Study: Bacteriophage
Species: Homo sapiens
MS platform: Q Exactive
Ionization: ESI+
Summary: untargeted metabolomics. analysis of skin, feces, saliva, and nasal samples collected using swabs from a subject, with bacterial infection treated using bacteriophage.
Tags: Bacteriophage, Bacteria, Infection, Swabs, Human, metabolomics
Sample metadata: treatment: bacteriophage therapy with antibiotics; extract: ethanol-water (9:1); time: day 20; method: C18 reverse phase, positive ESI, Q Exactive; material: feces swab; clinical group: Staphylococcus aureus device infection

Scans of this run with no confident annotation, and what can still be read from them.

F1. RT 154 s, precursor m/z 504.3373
strong (>30%): 89.0598 [C4H9O2+] 133.0860 [C6H13O3+]
medium (5-30%): 177.1122 [C8H17O4+] 459.2806 [C20H43O11+ (loss of C2H7N)] 87.0442 [C4H7O2+] 504.3390 [C22H50NO11+ precursor]
[M+NH4]+ of C22H46O11; best candidate, uncertain: CCOCCOCCOCCOCCOCCOCCOCCOCCOCCOCCO. Likely class: Organooxygen compounds. (p = 0.64).
Ranked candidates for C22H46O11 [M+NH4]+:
- CCOCCOCCOCCOCCOCCOCCOCCOCCOCCOCCO, p=0.64
- OCCOCCOCCOCCOCCCCOCCOCCOCCOCCOCCO, p=0.03
- other, p=0.33

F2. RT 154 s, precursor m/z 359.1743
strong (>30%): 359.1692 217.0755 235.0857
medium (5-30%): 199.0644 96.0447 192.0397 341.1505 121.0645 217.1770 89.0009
Likely metal adduct ion. (p = 0.77)

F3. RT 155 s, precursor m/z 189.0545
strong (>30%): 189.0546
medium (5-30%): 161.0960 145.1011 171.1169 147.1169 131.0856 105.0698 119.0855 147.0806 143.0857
Tentative composition C11H9O3+. May be an in-source fragment.

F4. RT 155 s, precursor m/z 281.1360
strong (>30%): 281.1361 [C13H22NaO5+ precursor]
medium (5-30%): 165.0887 [C8H14NaO2+] 139.0366 [C5H8NaO3+]
weak (<5%): 99.0440 [C5H7O2+] 263.1261 [C13H20NaO4+ (loss of H2O)] 263.1657 71.0494 [C4H7O+] 109.0649 [C7H9O+] 125.0961 [C8H13O+] 245.1535
C13H22NaO5+; most likely C13H22O5 as [M+Na]+. No structure assigned. (p = 0.72)

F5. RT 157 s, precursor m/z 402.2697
strong (>30%): 103.0754 [C5H11O2+] 89.0598 [C4H9O2+] 59.0496 [C3H7O+] 133.0859 [C6H13O3+] 147.1015 [C7H15O3+]
medium (5-30%): 385.2438 [C17H37O9+ (loss of NH3)] 177.1126 [C8H17O4+] 379.1172 238.0392 361.1072
[M+NH4]+ of C17H36O9; best candidate, uncertain: COCCOCCOCCOCCOCCOCCOCCOCCO. Likely class: Organooxygen compounds. (p = 0.70).
Ranked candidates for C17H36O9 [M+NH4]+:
- COCCOCCOCCOCCOCCOCCOCCOCCO, p=0.70
- other, p=0.30

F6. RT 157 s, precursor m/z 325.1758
strong (>30%): 164.0706 [C9H10NO2+] 182.0812 [C9H12NO3+]
medium (5-30%): 181.0496 [C9H9O4+] 126.0912 [C7H12NO+] 307.1521 136.0759 [C8H10NO+] 251.1248 184.0863 81.0337 [C5H5O+] 183.0845
Tentative composition C16H25N2O5+. The call may need more than this one scan. (p = 0.72)

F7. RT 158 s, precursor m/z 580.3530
strong (>30%): 87.0442 [C4H7O2+] 89.0598 [C4H9O2+]
medium (5-30%): 133.0859 [C6H13O3+] 113.0598 [C6H9O2+] 131.0702 [C6H11O3+] 177.1124 [C8H17O4+]
weak (<5%): 73.0288 [C3H5O2+] 157.0860 [C8H13O3+]
Tentative composition C24H54NO14+. Likely class: Organooxygen compounds. (p = 0.66).
Ranked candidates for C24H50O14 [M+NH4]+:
- OCCOCCOCCOCCOCCOCCOCCOCCOCCOCCOCCOCCOO, p=0.20
- OCCOCCOCCOCCOCCOCCOOCCOCCOCCOCCOCCOCCO, p=0.04
- other, p=0.76

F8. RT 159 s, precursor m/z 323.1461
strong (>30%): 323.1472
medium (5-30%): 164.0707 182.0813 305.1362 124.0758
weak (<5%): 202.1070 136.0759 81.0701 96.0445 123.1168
Ion formula C15H24NaO6+; adduct and structure open. A better scan would help confirm this.

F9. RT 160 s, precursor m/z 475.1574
strong (>30%): 475.1598 [C22H28NaO10+ precursor]
medium (5-30%): 445.1479 [C21H26NaO9+ (loss of CH2O)] 248.0665 [C11H13NaO5+•] 87.0442 [C4H7O2+]
weak (<5%): 218.0556 [C10H11NaO4+•] 179.0111 349.1164 249.0739 [C11H14NaO5+] 213.0845 81.0450
C22H28NaO10+; most likely C22H28O10 as [M+Na]+. No structure assigned. A better scan would help confirm this. (p = 0.91).
Ranked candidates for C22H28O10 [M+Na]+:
- COc1cc(C(O)C(CO)Oc2c(OC)cc(C(=O)CCO)cc2OC)cc(OC)c1O (in silico), p=0.10
- COc1cc(C(O)C(CO)Oc2c(OC)cc(C3OC3CO)cc2OC)cc(OC)c1O (in silico), p=0.03
- other, p=0.87

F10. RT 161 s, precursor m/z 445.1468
strong (>30%): 445.1473 [C21H26NaO9+ precursor]
medium (5-30%): 428.1526 415.1359 [C20H24NaO8+ (loss of CH2O)] 248.0651 [C11H13NaO5+•]
weak (<5%): 249.0732 [C11H14NaO5+] 218.0553 [C10H11NaO4+•] 123.0440 [C7H7O2+] 70.0656 163.0389 [C9H7O3+] 137.0603 [C8H9O2+]
C21H26NaO9+; most likely C21H26O9 as [M+Na]+. No structure assigned. (p = 0.97).
Ranked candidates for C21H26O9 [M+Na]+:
- COc1cc(C(O)C(CO)Oc2c(OC)cc(C(=O)CCO)cc2OC)ccc1O, p=0.45
- other, p=0.55

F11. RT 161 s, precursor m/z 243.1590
strong (>30%): 59.0496 [C3H7O+] 197.0122 125.0963 [C8H13O+] 215.0230
medium (5-30%): 71.0495 [C4H7O+] 107.0855 [C8H11+] 207.1020 143.1069 [C8H15O2+] 85.0649 [C5H9O+] 99.0442 [C5H7O2+]
Tentative composition C13H23O4+. (p = 0.78)

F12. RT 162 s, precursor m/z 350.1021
strong (>30%): 350.1025 [C20H16NO5+ precursor] 322.0713 [C18H12NO5+ (loss of C2H4)]
medium (5-30%): 294.0761 [C17H12NO4+ (loss of C3H4O)]
weak (<5%): 322.1038
Tentative composition C20H16NO5+. (p = 0.88)

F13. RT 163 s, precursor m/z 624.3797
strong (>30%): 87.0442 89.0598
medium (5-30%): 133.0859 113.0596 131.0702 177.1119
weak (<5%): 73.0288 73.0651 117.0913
Fragments with one fitting formula: 133.0859 C6H13O3+, 131.0702 C6H11O3+, 113.0596 C6H9O2+, 89.0598 C4H9O2+, 87.0442 C4H7O2+. Possible markers: 133.0859 (polyethylene glycol unit), 89.0598 (polyethylene glycol unit). No confident formula. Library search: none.

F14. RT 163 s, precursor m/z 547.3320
strong (>30%): 89.0598 [C4H9O2+] 133.0859 [C6H13O3+]
medium (5-30%): 177.1122 [C8H17O4+] 87.0442 [C4H7O2+]
[M+H]+ of C24H50O13; best candidate, uncertain: dodecaethylene glycol, OCCOCCOCCOCCOCCOCCOCCOCCOCCOCCOCCOCCO. Likely class: Organooxygen compounds. (p = 0.61).
Ranked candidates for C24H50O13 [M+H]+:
- dodecaethylene glycol, OCCOCCOCCOCCOCCOCCOCCOCCOCCOCCOCCOCCO, p=0.61
- other, p=0.39

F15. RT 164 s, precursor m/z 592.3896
strong (>30%): 89.0598 [C4H9O2+] 133.0859 [C6H13O3+]
medium (5-30%): 177.1120 [C8H17O4+] 87.0443 [C4H7O2+] 547.3345
weak (<5%): 592.3915 [C26H58NO13+ precursor] 103.0391 [C4H7O3+] 221.1388 [C10H21O5+]
C26H58NO13+; most likely C26H54O13 as [M+NH4]+. No structure assigned. Likely class: Organooxygen compounds. (p = 0.77).
Ranked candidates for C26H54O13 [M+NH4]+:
- CCOCCOCCOCCOCCOCCOCCOCCOCCOCCOCCOCCOCCO, p=0.43
- OCCOCCOCCOCCOCCOCCCCOCCOCCOCCOCCOCCOCCO, p=0.05
- other, p=0.52

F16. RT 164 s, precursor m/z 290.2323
strong (>30%): 227.1642 [C13H23O3+ (loss of C2H9NO)] 127.1118 [C8H15O+] 209.1534 [C13H21O2+ (loss of C2H11NO2)] 109.1010 [C8H13+] 189.0546 254.1749
medium (5-30%): 151.1120 [C10H15O+] 290.2321 [C15H32NO4+ precursor] 99.0441 [C5H7O2+] 164.0711
C15H32NO4+; most likely C15H28O4 as [M+NH4]+. No structure assigned. (p = 0.82)

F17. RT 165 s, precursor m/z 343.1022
strong (>30%): 181.0496 [C9H9O4+]
medium (5-30%): 325.0918 [C15H17O8+ (loss of H2O)] 81.0337 [C5H5O+] 109.0284 [C6H5O2+] 140.0468 155.0703 [C8H11O3+]
weak (<5%): 85.0285 [C4H5O2+] 199.0600 [C9H11O5+] 69.0339 [C4H5O+]
[M+H-H2O]+ of C15H20O10; a weak lead is COc1cc(C(=O)OCC2OC(O)C(O)C(O)C2O)cc(OC)c1O or something close to it. Likely class: Tannins. (p = 0.59).
Ranked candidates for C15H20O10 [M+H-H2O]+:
- COc1cc(C(=O)OCC2OC(O)C(O)C(O)C2O)cc(OC)c1O, p=0.59
- Benzoic acid + 1O, 2MeO, O-Hex, COc1cc(C(=O)OC2OC(CO)C(O)C(O)C2O)cc(OC)c1O, p=0.05
- other, p=0.36

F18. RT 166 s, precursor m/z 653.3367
strong (>30%): 89.0599 [C4H9O2+] 133.0860 [C6H13O3+] 245.1003 [C9H18NaO6+] 417.1706 401.1787 [C17H30NaO9+] 315.1430 [C15H23O7+] 443.7880 651.3467
medium (5-30%): 153.1546 67.9858
C28H54NaO15+; most likely C28H54O15 as [M+Na]+. No structure assigned. This ion alone may not settle the call. (p = 0.89)

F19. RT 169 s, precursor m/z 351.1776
strong (>30%): 351.1778 [C17H28NaO6+ precursor]
medium (5-30%): 323.0747
weak (<5%): 333.1680 [C17H26NaO5+ (loss of H2O)] 87.0441 [C4H7O2+] 295.0794 333.2099 293.1354 [C14H22NaO5+ (loss of C3H6O)] 223.1313 [C11H20NaO3+] 95.0493 [C6H7O+] 293.1695
Tentative composition C17H28NaO6+. (p = 0.71)

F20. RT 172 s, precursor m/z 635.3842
strong (>30%): 89.0598 [C4H9O2+ from *CCOCCO] 133.0860 [C6H13O3+ from *CCOCCOCCO]
medium (5-30%): 87.0442 [C4H7O2+] 177.1123 [C8H17O4+ from *CCOCCOCCOCCO] 155.0699 [C8H11O3+]
weak (<5%): 282.7315 99.0445 [C5H7O2+]
Likely HO-PEG14-OH, OCCOCCOCCOCCOCCOCCOCCOCCOCCOCCOCCOCCOCCOCCO (C28H58O15, [M+H]+). Likely class: Organooxygen compounds. (p = 0.82).
Ranked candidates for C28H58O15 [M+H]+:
- HO-PEG14-OH, OCCOCCOCCOCCOCCOCCOCCOCCOCCOCCOCCOCCOCCOCCO, p=0.82
- other, p=0.18

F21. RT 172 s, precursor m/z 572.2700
strong (>30%): 167.0703 [C9H11O3+]
medium (5-30%): 193.0860 [C11H13O3+] 163.0755 [C10H11O2+] 405.1909 [C22H29O7+] 355.1543 387.1808 181.0858 [C10H13O3+] 161.0595 [C10H9O2+] 233.1178 [C14H17O3+]
weak (<5%): 179.0702 [C10H11O3+]
[M+NH4]+ of C27H38O12; a weak lead is Ssioriside, COc1cc(CC(CO)C(COC2OCC(O)C(O)C2O)Cc2cc(OC)c(O)c(OC)c2)cc(OC)c1O or something close to it. Likely class: Lignan glycosides. (p = 0.69).
Ranked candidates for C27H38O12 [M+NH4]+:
- Ssioriside, COc1cc(CC(CO)C(COC2OCC(O)C(O)C2O)Cc2cc(OC)c(O)c(OC)c2)cc(OC)c1O, p=0.69
- other, p=0.31

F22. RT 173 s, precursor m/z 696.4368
strong (>30%): 89.0598 [C4H9O2+ from *CCOCCO] 133.0859 [C6H13O3+ from *CCOCCOCCO]
medium (5-30%): 87.0442 [C4H7O2+] 177.1122 [C8H17O4+ from *CCOCCOCCOCCO]
weak (<5%): 131.0703 [C6H11O3+]
Likely HO-PEG15-OH, OCCOCCOCCOCCOCCOCCOCCOCCOCCOCCOCCOCCOCCOCCOCCO (C30H62O16, [M+NH4]+). Likely class: Organooxygen compounds. (p = 0.89).
Ranked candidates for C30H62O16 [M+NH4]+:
- HO-PEG15-OH, OCCOCCOCCOCCOCCOCCOCCOCCOCCOCCOCCOCCOCCOCCOCCO, p=0.89
- other, p=0.11

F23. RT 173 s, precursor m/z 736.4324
strong (>30%): 89.0598 [C4H9O2+] 133.0860 [C6H13O3+] 87.0442 [C4H7O2+]
medium (5-30%): 99.0441 [C5H7O2+] 155.0704 [C8H11O3+] 111.0440 [C6H7O2+] 69.0338 [C4H5O+] 177.1127 [C8H17O4+] 125.0598 [C7H9O2+] 173.0809 [C8H13O4+]
C32H66NO17+; most likely C32H62O17 as [M+NH4]+. No structure assigned. (p = 0.88).
Ranked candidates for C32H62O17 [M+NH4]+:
- OCCOCCOCCOCCOCCOCCOCCOC1COC2C(OCCOCCOCCOCCOCCOCCO)COC12 (in silico), p=0.12
- other, p=0.88

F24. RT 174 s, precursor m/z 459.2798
strong (>30%): 89.0598 [C4H9O2+ from *CCOCCO] 133.0859 [C6H13O3+ from *CCOCCOCCO]
medium (5-30%): 177.1125 [C8H17O4+ from *CCOCCOCCOCCO] 289.0959 87.0442 [C4H7O2+] 229.0751
weak (<5%): 271.0853
Likely decaethylene glycol, OCCOCCOCCOCCOCCOCCOCCOCCOCCOCCO (C20H42O11, [M+H]+). Likely class: Organooxygen compounds. (p = 0.89).
Ranked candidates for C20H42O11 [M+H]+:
- decaethylene glycol, OCCOCCOCCOCCOCCOCCOCCOCCOCCOCCO, p=0.89
- other, p=0.11

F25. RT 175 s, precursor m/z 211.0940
strong (>30%): 109.1012 [C8H13+] 135.1168 211.0941 [C9H16NaO4+ precursor] 95.0855 [C7H11+] 175.1481
medium (5-30%): 193.1587 119.0855 [C9H11+ (loss of H5NaO4)] 133.1011 137.0960 [C9H13O+ (loss of H3NaO3)] 107.0855 [C8H11+]
C9H16NaO4+; most likely C9H16O4 as [M+Na]+. No structure assigned. A better scan would help confirm this. (p = 0.78).
Ranked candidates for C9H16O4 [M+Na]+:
- Azelaic acid, O=C(O)CCCCCCCC(=O)O, p=0.09
- 4,6-dihydroxy-3,5,7-trimethyloxepan-2-one, CC1OC(=O)C(C)C(O)C(C)C1O, p=0.03
- other, p=0.88

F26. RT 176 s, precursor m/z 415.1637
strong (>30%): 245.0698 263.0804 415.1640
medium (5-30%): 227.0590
No confident formula. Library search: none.

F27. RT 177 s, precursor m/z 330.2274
strong (>30%): 315.0865 267.1593 [C15H23O4+ (loss of C2H9NO)] 330.2283 [C17H32NO5+ precursor] 123.0442 [C7H7O2+] 172.1334 [C9H18NO2+] 209.1163 249.1484 [C15H21O3+ (loss of C2H11NO2)]
medium (5-30%): 269.0814 141.0910 [C8H13O2+] 312.2171 [C17H30NO4+ (loss of H2O)]
Ion formula C17H32NO5+; adduct and structure open. (p = 1.00).
Ranked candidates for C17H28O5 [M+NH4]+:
- Arteether, CCOC1OC2OC3(C)CCC4C(C)CCC(C1C)C24OO3, p=0.30
- other, p=0.70

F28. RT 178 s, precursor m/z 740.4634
strong (>30%): 89.0598 [C4H9O2+ from *CCOCCO] 133.0860 [C6H13O3+ from *CCOCCOCCO]
medium (5-30%): 87.0442 [C4H7O2+] 177.1122 [C8H17O4+ from *CCOCCOCCOCCO] 131.0703 [C6H11O3+]
Likely HO-PEG16-OH, OCCOCCOCCOCCOCCOCCOCCOCCOCCOCCOCCOCCOCCOCCOCCOCCO (C32H66O17, [M+NH4]+). Likely class: Organooxygen compounds. (p = 0.84).
Ranked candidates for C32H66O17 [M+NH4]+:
- HO-PEG16-OH, OCCOCCOCCOCCOCCOCCOCCOCCOCCOCCOCCOCCOCCOCCOCCOCCO, p=0.84
- other, p=0.16

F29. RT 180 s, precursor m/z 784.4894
strong (>30%): 89.0598 [C4H9O2+ from *CCOCCO] 133.0859 [C6H13O3+ from *CCOCCOCCO]
medium (5-30%): 87.0442 [C4H7O2+] 177.1122 [C8H17O4+ from *CCOCCOCCOCCO] 131.0703 [C6H11O3+]
Likely HO-PEG17-OH, OCCOCCOCCOCCOCCOCCOCCOCCOCCOCCOCCOCCOCCOCCOCCOCCOCCO (C34H70O18, [M+NH4]+). Likely class: Organooxygen compounds. (p = 0.87).
Ranked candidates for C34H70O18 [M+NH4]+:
- HO-PEG17-OH, OCCOCCOCCOCCOCCOCCOCCOCCOCCOCCOCCOCCOCCOCCOCCOCCOCCO, p=0.87
- other, p=0.13

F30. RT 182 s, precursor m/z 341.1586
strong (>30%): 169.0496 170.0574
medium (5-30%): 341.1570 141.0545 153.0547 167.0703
Fragments with one fitting formula: 169.0496 C8H9O4+, 167.0703 C9H11O3+, 153.0547 C8H9O3+, 141.0545 C7H9O3+. Ranked ion formulas (unconfirmed): C17H25O7+ 0.35. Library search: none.

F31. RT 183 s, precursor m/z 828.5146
strong (>30%): 89.0598 [C4H9O2+] 133.0858 [C6H13O3+]
medium (5-30%): 87.0442 [C4H7O2+] 177.1121 [C8H17O4+] 131.0699 [C6H11O3+]
weak (<5%): 175.0973 [C8H15O4+] 73.0650 [C4H9O+]
[M+NH4]+ of C36H74O19; best candidate, uncertain: OCCOCCOCCOCCOCCOCCOCCOCCOCCOCCOCCOCCOCCOCCOCCOCCOCCOCCO. Likely class: Organooxygen compounds. (p = 0.70).
Ranked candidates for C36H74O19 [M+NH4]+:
- OCCOCCOCCOCCOCCOCCOCCOCCOCCOCCOCCOCCOCCOCCOCCOCCOCCOCCO, p=0.70
- other, p=0.30

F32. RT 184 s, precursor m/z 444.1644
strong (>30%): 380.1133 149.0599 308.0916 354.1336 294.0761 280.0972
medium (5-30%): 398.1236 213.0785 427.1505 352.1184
Mass differences fit C2H6O to 398.1236. Ranked ion formulas (unconfirmed): C23H26NO8+ 0.58. Under C23H26NO8+: peaks explained: 398.1236 C21H20NO7+, 380.1133 C21H18NO6+, 354.1336 C20H20NO5+, 352.1184 C20H18NO5+, 308.0916 C18H14NO4+, 294.0761 C17H12NO4+, 280.0972 C17H14NO3+, 149.0599 C9H9O2+. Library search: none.

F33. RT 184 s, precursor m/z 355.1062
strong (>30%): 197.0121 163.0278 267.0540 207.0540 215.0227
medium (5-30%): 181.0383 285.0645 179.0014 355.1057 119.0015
Likely metal adduct ion. (p = 0.88)

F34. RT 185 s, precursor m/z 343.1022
strong (>30%): 181.0496 [C9H9O4+]
medium (5-30%): 325.0920 [C15H17O8+ (loss of H2O)] 81.0337 [C5H5O+] 140.0468 109.0285 [C6H5O2+] 155.0703 [C8H11O3+]
weak (<5%): 85.0286 [C4H5O2+] 199.0600 [C9H11O5+]
[M+H-H2O]+ of C15H20O10; a weak lead is COc1cc(C(=O)OCC2OC(O)C(O)C(O)C2O)cc(OC)c1O or something close to it. Likely class: Tannins. (p = 0.59).
Ranked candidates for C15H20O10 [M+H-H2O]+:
- COc1cc(C(=O)OCC2OC(O)C(O)C(O)C2O)cc(OC)c1O, p=0.59
- Benzoic acid + 1O, 2MeO, O-Hex, COc1cc(C(=O)OC2OC(CO)C(O)C(O)C2O)cc(OC)c1O, p=0.05
- other, p=0.36
